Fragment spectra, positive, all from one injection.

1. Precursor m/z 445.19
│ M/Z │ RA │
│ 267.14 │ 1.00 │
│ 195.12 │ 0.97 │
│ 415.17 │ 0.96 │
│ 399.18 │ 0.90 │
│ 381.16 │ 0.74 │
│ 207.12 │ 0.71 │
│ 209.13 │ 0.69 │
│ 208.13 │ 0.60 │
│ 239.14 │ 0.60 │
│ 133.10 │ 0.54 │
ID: Ion formula probably C24H29O8+. Eluted at 2.8 min.
Chance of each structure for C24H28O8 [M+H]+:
  Purpurogenolide E, CC1OC2OC(=O)C3(C)CC4=C(CO)C5=C(CC(=O)C4(C)C(C1=O)C23)C(C)(C)OC(=O)C5, p=42%
  not listed, p=58%

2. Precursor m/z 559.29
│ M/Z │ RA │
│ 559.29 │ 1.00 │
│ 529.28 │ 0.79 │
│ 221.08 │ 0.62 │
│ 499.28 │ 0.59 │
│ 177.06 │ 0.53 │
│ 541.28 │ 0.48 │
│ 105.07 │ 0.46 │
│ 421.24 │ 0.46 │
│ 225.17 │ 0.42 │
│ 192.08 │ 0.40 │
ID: Ion formula probably C31H43O9+. A better scan would help confirm this. Eluted at 3.4 min.

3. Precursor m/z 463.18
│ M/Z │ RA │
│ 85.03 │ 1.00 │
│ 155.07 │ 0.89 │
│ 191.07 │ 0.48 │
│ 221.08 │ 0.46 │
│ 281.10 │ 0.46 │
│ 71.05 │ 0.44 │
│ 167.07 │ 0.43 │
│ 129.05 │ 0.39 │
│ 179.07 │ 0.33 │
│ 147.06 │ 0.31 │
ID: [M+H]+ of C20H30O12; a weak lead is COc1ccc(OC2OC(COC3OC(C)C(O)C(O)C3O)C(O)C(O)C2O)cc1OC or something close to it. Eluted at 2.0 min.
Chance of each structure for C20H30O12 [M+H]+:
  COc1ccc(OC2OC(COC3OC(C)C(O)C(O)C3O)C(O)C(O)C2O)cc1OC, p=10%
  not listed, p=90%

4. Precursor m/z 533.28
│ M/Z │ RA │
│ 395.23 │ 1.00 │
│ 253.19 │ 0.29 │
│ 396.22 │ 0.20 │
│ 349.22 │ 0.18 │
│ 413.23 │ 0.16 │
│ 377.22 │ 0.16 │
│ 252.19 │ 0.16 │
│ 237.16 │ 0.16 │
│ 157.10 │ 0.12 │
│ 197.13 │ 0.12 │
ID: Ion formula probably C29H41O9+. Eluted at 3.4 min.

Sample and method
Mass spectrometer: Maxis II HD Bruker q-TOF
Run type: standard
Dataset: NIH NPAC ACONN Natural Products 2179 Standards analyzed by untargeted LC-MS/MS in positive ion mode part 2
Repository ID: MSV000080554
